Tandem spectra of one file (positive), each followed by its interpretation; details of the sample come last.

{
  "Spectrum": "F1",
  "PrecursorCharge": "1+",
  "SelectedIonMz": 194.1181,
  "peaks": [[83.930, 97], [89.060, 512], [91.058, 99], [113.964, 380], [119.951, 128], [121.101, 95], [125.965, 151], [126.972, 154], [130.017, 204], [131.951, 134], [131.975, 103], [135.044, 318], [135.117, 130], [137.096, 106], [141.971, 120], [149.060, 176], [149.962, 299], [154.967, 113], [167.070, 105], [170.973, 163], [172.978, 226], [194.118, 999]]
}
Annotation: The ion is C11H16NO2+. A better scan would help confirm this. Some main peaks are unassigned, so the spectrum may be mixed. Observed at 5.1 min.

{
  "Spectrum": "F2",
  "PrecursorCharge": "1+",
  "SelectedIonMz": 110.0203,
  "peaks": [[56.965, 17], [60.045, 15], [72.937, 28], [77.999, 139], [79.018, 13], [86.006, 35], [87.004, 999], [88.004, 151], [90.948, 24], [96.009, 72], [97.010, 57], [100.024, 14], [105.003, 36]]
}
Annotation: Probably not a sample metabolite as such: magnesium adduct ion, MgC2H4N3O+. A better scan would help confirm this. Confidence 0.89. Observed at 5.1 min.

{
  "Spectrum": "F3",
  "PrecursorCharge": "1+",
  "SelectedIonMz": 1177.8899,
  "peaks": [[53.943, 40], [59.003, 43], [75.982, 41], [79.950, 48], [81.945, 43], [88.864, 42], [243.212, 61, "C18H27+"], [268.166, 47], [339.268, 168, "C24H35O+"], [357.279, 999, "C24H37O2+"], [358.282, 357], [403.868, 56], [568.528, 56], [600.880, 58], [607.948, 62], [780.505, 56]]
}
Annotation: Best ion formula, uncertain: C71H122N2O9P+. Confidence 0.55. Observed at 5.0 min.

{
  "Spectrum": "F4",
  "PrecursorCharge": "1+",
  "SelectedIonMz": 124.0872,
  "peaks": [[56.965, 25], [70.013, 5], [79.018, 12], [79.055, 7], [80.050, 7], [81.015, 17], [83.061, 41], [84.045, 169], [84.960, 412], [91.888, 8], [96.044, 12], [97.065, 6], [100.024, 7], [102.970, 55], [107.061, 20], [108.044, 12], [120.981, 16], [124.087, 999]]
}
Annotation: Best ion formula, uncertain: C6H10N3+. The call may need more than this one scan. Observed at 5.1 min.

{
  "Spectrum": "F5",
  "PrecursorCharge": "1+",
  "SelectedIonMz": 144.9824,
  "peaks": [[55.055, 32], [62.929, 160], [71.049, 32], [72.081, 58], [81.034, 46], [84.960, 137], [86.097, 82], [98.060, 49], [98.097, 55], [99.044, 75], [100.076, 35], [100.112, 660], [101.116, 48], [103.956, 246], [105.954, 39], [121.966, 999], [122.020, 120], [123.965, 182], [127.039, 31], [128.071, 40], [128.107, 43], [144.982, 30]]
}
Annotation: Likely inorganic or metal-containing ion. A better scan would help confirm this. Confidence 0.78. Observed at 5.2 min.

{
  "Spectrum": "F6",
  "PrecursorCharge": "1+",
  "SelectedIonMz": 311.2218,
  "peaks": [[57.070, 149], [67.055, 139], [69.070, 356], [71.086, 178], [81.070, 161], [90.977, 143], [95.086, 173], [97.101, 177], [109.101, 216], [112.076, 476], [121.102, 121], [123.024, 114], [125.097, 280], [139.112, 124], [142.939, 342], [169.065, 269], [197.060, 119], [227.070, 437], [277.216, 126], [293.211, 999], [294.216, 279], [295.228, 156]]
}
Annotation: Losses from the precursor: H2O to 293.211. Low-mass fragments fit 139.112 C9H15O+, 125.097 C8H13O+, 121.102 C9H13+, 109.101 C8H13+, 97.101 C7H13+, 95.086 C7H11+, 81.070 C6H9+, 71.086 C5H11+, 69.070 C5H9+, 67.055 C5H7+, 57.070 C4H9+. Formula: undetermined. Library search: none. Observed at 5.1 min.

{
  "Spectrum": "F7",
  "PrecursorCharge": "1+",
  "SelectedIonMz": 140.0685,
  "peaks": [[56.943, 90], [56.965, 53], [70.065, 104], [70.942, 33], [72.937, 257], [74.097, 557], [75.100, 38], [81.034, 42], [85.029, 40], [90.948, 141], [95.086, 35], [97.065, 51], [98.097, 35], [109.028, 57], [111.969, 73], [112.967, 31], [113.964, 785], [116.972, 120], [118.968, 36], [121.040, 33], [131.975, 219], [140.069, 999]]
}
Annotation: Low-mass fragments fit 70.065 C4H8N+. Formula: undetermined. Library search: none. Observed at 5.1 min.

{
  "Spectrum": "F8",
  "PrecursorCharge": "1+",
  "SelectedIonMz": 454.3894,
  "peaks": [[57.070, 135, "C4H9+"], [69.070, 107, "C5H9+"], [81.070, 165, "C6H9+"], [83.086, 133, "C6H11+"], [89.060, 160], [93.070, 119, "C7H9+"], [95.086, 171, "C7H11+"], [109.101, 125, "C8H13+"], [121.101, 139, "C9H13+"], [123.117, 117, "C9H15+"], [140.069, 137], [145.101, 165, "C11H13+"], [159.117, 186, "C12H15+"], [180.102, 108, "C10H14NO2+"], [253.196, 130], [255.211, 105], [313.274, 365, "C19H37O3+"], [314.277, 104], [383.331, 999, "C27H43O+ (loss of H9NO3)"], [384.334, 362], [401.342, 422, "C27H45O2+ (loss of 2 H2O + NH3)"], [402.345, 103]]
}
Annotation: Tentatively 5beta-cholestane-3alpha,7alpha,12alpha,26-tetrol, CC(CO)CCCC(C)C1CCC2C3C(O)CC4CC(O)CCC4(C)C3CC(O)C12C or a related isomer (C27H48O4, [M+NH4]+). Confidence 0.57. Observed at 5.2 min.
Possible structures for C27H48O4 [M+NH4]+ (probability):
5beta-cholestane-3alpha,7alpha,12alpha,26-tetrol, CC(CO)CCCC(C)C1CCC2C3C(O)CC4CC(O)CCC4(C)C3CC(O)C12C: 11%
something else: 89%
